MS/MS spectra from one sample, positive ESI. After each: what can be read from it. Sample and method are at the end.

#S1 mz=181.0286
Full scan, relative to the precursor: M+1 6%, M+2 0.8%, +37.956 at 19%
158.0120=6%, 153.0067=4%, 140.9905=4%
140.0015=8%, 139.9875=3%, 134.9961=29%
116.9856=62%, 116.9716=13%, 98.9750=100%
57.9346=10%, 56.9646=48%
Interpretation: Likely inorganic or metal-containing ion. (p = 0.80). Eluted at 13.4 min. CE 35.

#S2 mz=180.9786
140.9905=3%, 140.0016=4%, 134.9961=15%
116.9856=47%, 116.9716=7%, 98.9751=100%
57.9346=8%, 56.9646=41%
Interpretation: Likely inorganic or metal-containing ion. (p = 0.80) The spectrum may be mixed. Eluted at 13.4 min. CE 35.

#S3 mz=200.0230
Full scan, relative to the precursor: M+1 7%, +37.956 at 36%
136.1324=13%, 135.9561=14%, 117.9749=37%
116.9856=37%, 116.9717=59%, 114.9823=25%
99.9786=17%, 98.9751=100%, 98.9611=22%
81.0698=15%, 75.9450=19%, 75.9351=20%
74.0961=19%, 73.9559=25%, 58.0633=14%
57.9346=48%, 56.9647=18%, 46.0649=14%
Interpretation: Likely inorganic or metal-containing ion. (p = 0.80). Eluted at 13.4 min. CE 35.

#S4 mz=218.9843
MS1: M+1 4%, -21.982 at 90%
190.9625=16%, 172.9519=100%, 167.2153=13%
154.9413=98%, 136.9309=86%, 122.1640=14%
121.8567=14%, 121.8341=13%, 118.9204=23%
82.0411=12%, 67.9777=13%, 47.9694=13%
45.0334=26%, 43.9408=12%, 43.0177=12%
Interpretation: Likely inorganic or metal-containing ion. (p = 0.80). Eluted at 13.4 min. CE 35.

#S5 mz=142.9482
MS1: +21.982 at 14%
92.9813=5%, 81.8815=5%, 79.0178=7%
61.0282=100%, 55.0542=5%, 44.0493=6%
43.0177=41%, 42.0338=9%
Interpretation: Not annotated. Eluted at 13.4 min. CE 35.

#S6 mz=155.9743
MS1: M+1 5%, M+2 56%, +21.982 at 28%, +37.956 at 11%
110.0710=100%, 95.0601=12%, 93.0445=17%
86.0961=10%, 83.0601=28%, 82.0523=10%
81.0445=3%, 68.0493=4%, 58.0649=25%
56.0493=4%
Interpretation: Unknown. Eluted at 13.4 min. CE 35.

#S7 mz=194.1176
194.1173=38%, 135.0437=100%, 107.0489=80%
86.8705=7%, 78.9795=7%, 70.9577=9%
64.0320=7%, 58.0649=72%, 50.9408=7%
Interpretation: Losses from the precursor: C3H9N to 135.0437. Small ions: 107.0489 C7H7O+, 58.0649 C3H8N+. Eluted at 13.4 min. CE 35.

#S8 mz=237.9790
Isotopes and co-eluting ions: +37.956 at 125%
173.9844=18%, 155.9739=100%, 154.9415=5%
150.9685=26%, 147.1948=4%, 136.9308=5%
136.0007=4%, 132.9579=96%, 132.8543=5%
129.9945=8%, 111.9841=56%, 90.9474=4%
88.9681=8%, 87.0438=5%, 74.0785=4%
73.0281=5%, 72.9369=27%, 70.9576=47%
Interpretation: Likely inorganic or metal-containing ion. (p = 0.80). Eluted at 13.4 min. CE 35.

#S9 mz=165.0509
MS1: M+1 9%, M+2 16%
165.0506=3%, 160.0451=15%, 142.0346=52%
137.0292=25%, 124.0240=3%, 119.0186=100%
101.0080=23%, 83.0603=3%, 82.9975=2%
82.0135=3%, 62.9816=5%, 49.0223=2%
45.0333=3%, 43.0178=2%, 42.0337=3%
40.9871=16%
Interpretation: Likely magnesium adduct ion: MgC6H9N2O2+. (p = 0.65). Eluted at 13.4 min. CE 35.

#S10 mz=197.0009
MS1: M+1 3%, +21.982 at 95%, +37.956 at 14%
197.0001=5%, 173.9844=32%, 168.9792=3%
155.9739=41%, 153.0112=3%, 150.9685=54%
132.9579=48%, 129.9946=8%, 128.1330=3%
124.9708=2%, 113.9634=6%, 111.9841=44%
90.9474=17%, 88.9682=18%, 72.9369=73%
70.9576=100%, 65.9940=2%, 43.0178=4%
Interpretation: Likely inorganic or metal-containing ion. (p = 0.80). Eluted at 13.4 min. CE 35.

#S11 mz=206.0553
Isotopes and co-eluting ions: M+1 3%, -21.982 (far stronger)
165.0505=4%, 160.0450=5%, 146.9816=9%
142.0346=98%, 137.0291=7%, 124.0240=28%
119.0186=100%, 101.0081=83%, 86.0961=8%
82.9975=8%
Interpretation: Ion formula probably C5H14NNaO4P+. Eluted at 13.4 min. CE 35.

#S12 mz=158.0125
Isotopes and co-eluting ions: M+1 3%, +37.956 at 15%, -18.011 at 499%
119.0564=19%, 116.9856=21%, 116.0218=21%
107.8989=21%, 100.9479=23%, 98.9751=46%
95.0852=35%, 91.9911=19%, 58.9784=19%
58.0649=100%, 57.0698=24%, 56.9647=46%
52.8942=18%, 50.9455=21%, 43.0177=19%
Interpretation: Likely inorganic or metal-containing ion. This scan alone may not settle the call. (p = 0.78). Eluted at 13.4 min. CE 35.

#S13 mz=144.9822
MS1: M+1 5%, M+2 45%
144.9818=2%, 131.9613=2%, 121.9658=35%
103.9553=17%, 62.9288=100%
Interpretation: Likely inorganic or metal-containing ion. (p = 0.80). Eluted at 13.4 min. CE 35.

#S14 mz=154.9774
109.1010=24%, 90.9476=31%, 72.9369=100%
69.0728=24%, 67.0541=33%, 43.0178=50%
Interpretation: Likely inorganic or metal-containing ion. This scan alone may not settle the call. (p = 0.78). Eluted at 13.4 min. CE 35.

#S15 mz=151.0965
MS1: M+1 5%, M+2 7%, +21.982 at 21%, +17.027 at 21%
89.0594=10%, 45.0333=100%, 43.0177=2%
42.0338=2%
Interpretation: [M+H]+ of C6H14O4; best candidate, uncertain: Triethylene glycol, OCCOCCOCCO. (p = 0.56). Eluted at 13.4 min. CE 35.
Possible structures for C6H14O4 [M+H]+ (probability): 56% Triethylene glycol, OCCOCCOCCO | 44% something else
Assigned peaks: 45.0333 C2H5O+ | 89.0594 C4H9O2+

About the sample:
Sample origin: Homo sapiens
Instrument: Thermo Orbitrap Fusion Lumos Tribrid
Material: CAR-T cells
Method: HILIC positive mode
Treatment: rapamycin (mTOR inhibitor)
Health: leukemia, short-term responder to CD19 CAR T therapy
This injection: outcome: Short term responders
Dataset: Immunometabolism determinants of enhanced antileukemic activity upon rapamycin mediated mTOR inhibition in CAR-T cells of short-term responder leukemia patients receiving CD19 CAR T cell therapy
